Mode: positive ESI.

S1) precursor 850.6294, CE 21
• [120.966, 12.6]
• [164.008, 35.8] C2H8NNaO4P+
• [170.154, 6.0] C10H20NO+
• [184.073, 94.2]
• [667.617, 4.5]
• [687.629, 15.6] C45H83O4+
• [709.610, 42.6]
• [807.587, 20.6] C45H85NaO8P+
• [837.682, 6.2]
• [850.631, 100.0] precursor
Assignment: Best ion formula, uncertain: C47H90NNaO8P+. tR 8.9 min.

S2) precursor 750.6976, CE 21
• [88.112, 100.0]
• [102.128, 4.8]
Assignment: Ranked ion formulas (unconfirmed): C47H92NO5+ 0.69. The spectrum may be mixed. tR 9.2 min.

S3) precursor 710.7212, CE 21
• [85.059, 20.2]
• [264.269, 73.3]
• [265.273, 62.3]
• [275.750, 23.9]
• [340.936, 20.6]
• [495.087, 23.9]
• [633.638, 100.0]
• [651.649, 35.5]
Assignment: Best ion formula, uncertain: C45H93N2O3+. What was isolated is the M+1 isotope of that ion. tR 9.3 min.

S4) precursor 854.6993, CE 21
• [184.073, 100.0] C5H15NO4P+
• [541.131, 3.5]
• [739.008, 3.5]
• [854.697, 84.3] precursor
Assignment: Likely formula C50H96NO7P ([M+H]+, ion C50H97NO7P+). Class: Glycerophospholipids. tR 9.6 min.

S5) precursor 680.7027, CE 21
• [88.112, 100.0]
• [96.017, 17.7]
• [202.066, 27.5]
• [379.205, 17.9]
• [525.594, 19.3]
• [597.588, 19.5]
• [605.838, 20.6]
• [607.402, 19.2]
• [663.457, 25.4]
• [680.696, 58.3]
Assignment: Ranked ion formulas (unconfirmed): C43H90N3O2+ 0.11. The spectrum may be mixed. tR 9.7 min.

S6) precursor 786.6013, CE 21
• [102.291, 2.0]
• [159.750, 2.2]
• [184.073, 100.0] C5H15NO4P+
• [253.478, 2.5]
• [786.599, 70.8] precursor
Assignment: The ion is C44H85NO8P+. Class: Glycerophospholipids. A better scan would help confirm this. tR 9.8 min.

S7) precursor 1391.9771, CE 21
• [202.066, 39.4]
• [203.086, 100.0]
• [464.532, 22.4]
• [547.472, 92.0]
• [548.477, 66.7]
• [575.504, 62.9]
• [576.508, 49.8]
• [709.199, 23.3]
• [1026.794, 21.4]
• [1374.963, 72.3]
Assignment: Best ion formula, uncertain: C75H142NO17P2+. What was isolated is the M+1 isotope of that ion. tR 9.9 min.

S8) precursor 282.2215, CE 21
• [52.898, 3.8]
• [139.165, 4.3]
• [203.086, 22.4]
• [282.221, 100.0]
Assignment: Best ion formula, uncertain: C20H28N+. tR 10.4 min.

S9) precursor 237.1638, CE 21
• [93.077, 1.4]
• [107.085, 2.3] C8H11+
• [131.085, 36.4] C10H11+
• [154.032, 1.5]
• [157.988, 1.5]
• [167.012, 1.4]
• [174.950, 1.4]
• [208.966, 1.6]
• [222.141, 3.3]
• [237.164, 100.0] precursor
Assignment: The ion is C18H21+. A better scan would help confirm this. tR 10.5 min.

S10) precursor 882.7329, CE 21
• [98.952, 32.4]
• [184.073, 100.0] C5H15NO4P+
• [220.230, 37.5]
• [882.735, 95.3] precursor
Assignment: Best ion formula, uncertain: C52H101NO7P+. Another ion of the same compound would help confirm this. tR 10.5 min.

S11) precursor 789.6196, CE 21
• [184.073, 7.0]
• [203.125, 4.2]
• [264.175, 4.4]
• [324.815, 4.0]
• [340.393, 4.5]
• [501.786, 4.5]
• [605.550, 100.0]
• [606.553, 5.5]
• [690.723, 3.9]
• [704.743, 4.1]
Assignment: Best ion formula, uncertain: C44H87NO8P+. Class: Glycerophospholipids. What was isolated is the M+1 isotope of that ion. tR 10.8 min.

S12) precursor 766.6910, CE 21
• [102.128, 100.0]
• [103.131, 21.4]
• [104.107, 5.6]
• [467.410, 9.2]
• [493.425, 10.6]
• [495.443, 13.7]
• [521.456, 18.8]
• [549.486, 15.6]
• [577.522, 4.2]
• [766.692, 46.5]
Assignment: No confident match or formula. The spectrum may be mixed. tR 10.9 min.

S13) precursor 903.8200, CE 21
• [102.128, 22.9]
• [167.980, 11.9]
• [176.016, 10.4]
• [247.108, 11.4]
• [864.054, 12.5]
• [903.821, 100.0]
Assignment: The ion is C57H108NO6+. What was isolated is the M+1 isotope of that ion. tR 11.6 min.

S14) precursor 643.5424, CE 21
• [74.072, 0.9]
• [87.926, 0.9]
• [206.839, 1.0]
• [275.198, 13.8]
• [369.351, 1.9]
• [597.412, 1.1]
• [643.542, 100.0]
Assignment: Ranked ion formulas (unconfirmed): C43H72NaO2+ 0.45. tR 11.6 min.

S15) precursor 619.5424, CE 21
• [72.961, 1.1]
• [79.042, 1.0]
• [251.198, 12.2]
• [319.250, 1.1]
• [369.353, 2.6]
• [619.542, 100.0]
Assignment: Ranked ion formulas (unconfirmed): C41H72NaO2+ 0.08. tR 11.7 min.

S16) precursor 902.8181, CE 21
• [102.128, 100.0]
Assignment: Best ion formula, uncertain: C57H108NO6+. tR 11.8 min.

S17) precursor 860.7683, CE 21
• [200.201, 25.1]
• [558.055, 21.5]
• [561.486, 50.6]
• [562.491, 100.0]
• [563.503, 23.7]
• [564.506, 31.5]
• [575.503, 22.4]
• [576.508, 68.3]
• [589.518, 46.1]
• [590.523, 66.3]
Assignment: Best ion formula, uncertain: C54H102NO6+. tR 11.8 min.

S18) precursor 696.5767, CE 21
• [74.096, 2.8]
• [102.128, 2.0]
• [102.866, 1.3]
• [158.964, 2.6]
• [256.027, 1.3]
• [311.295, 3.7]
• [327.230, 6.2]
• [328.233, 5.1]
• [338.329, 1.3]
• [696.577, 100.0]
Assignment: No confident match or formula. The spectrum may be mixed. tR 11.9 min.

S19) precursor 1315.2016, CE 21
• [237.896, 11.9]
• [261.054, 14.3] C17H9O3+
• [265.905, 12.9]
• [369.351, 100.0] C27H45+
• [474.440, 13.2]
• [511.964, 14.9]
• [633.520, 10.9]
• [666.618, 26.7]
• [852.781, 12.8] C56H102NO4+
• [1228.855, 12.7]
Assignment: Likely the lipid CE 18:2 (C45H76O2, [2M+NH4]+). Another ion of the same compound would help confirm this. tR 12.0 min.

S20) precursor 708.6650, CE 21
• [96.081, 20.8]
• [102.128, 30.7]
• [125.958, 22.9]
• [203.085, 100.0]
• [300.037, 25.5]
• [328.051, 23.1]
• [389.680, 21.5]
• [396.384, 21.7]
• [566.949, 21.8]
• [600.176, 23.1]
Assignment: Best ion formula, uncertain: C48H86NO2+. tR 12.1 min.

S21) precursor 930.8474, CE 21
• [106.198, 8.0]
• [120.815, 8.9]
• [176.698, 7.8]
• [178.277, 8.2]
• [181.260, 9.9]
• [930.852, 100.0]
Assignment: The ion is C57H113NNaO6+. Another ion of the same compound would help confirm this. tR 12.1 min.

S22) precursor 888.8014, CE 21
• [95.086, 4.4] C7H11+
• [109.101, 3.5] C8H13+
• [265.253, 3.1]
• [563.503, 4.0] C36H67O4+
• [575.502, 6.6] C37H67O4+
• [589.519, 82.7] C38H69O4+
• [590.522, 5.2]
• [603.534, 39.9] C39H71O4+
• [617.553, 7.2]
• [888.802, 100.0] precursor
Assignment: Best ion formula, uncertain: C56H106NO6+. tR 12.2 min.

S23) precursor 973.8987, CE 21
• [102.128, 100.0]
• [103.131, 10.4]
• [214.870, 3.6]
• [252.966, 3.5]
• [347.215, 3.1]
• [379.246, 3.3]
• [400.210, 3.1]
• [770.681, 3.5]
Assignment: Best ion formula, uncertain: C62H118NO6+. What was isolated is the M+1 isotope of that ion. tR 12.5 min.

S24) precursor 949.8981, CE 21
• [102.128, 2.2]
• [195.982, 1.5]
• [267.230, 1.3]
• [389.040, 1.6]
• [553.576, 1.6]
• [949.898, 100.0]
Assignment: Best ion formula, uncertain: C60H118NO6+. What was isolated is the M+1 isotope of that ion. tR 12.6 min.

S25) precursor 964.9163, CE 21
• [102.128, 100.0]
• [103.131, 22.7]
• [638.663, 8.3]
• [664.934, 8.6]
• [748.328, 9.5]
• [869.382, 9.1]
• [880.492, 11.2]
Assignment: Best ion formula, uncertain: C61H120NO6+. What was isolated is the M+2 isotope of that ion. tR 12.7 min.

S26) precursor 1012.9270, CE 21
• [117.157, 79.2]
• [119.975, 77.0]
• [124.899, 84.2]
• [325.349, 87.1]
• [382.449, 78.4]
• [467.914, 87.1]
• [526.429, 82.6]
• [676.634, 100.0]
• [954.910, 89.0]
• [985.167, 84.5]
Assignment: Best ion formula, uncertain: C65H122NO6+. Some main peaks are unassigned, so the spectrum may be mixed. tR 12.8 min.

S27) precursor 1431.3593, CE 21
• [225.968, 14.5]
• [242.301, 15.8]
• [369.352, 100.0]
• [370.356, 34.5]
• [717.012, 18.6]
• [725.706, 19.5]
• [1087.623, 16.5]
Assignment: Best ion formula, uncertain: C98H176NO4+. Another ion of the same compound would help confirm this. Some main peaks are unassigned, so the spectrum may be mixed. tR 13.3 min.

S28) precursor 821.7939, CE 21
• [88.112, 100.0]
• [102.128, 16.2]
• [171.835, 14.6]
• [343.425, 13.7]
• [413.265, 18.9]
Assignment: No confident match or formula. tR 13.3 min.

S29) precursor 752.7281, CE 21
• [88.112, 100.0]
• [89.115, 23.5]
• [124.964, 4.1]
• [161.132, 4.3] C12H17+
• [172.201, 4.1]
• [199.151, 4.1]
• [252.802, 3.9]
• [369.351, 81.0] C27H45+
• [434.463, 4.3]
• [728.099, 4.0]
Assignment: The ion is C51H94NO2+. Class: Steroids and steroid derivatives. A better scan would help confirm this. tR 13.6 min.

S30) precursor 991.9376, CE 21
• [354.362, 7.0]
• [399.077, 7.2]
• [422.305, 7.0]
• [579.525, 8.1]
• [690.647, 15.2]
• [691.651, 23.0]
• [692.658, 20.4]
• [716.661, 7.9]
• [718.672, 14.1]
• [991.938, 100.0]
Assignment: Best ion formula, uncertain: C62H123N2O6+. Another ion of the same compound would help confirm this. tR 13.9 min.

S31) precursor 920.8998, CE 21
• [102.128, 16.6]
• [185.212, 11.8]
• [199.056, 15.8]
• [218.979, 12.2]
• [422.048, 15.7]
• [477.288, 13.9]
• [621.616, 20.4] C41H81O3+
• [647.632, 100.0] C43H83O3+
• [658.591, 15.7]
Assignment: Best ion formula, uncertain: C59H118NO5+. tR 14.0 min.

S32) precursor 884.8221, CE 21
• [104.007, 6.4]
• [111.117, 6.8] C8H15+
• [135.117, 8.3] C10H15+
• [164.162, 5.7]
• [176.814, 6.5]
• [308.711, 5.9]
• [369.352, 100.0] C27H45+
• [478.542, 7.0]
• [602.487, 5.9]
• [884.820, 22.3] precursor
Assignment: A weak lead: CE 34:5, C61H102O2, [M+NH4]+. tR 14.5 min.

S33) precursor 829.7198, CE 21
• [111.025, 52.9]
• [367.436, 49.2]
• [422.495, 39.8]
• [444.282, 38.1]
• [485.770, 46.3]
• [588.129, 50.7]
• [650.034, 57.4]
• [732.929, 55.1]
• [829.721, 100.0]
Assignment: Best ion formula, uncertain: C55H98KO2+. Another ion of the same compound would help confirm this. Some main peaks are unassigned, so the spectrum may be mixed. tR 14.6 min.

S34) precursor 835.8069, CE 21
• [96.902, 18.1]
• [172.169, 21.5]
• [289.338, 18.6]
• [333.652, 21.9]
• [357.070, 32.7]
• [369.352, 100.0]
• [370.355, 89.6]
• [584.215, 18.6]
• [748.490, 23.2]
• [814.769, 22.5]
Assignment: Not annotated. tR 14.6 min.

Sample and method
Source: Homo sapiens; human cytomegalovirus
Mass spectrometer: Thermo Orbitrap Exploris 240
Preparation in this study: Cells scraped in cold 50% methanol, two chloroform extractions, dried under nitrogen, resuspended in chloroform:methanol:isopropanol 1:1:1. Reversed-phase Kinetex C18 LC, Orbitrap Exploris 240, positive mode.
Run details: strain: primary human foreskin fibroblasts (HFF); method: positive mode, reversed phase C18; treatment: HCMV infection with vehicle (water); material: cultured primary fibroblast cells; time: 72 hours post infection
Project: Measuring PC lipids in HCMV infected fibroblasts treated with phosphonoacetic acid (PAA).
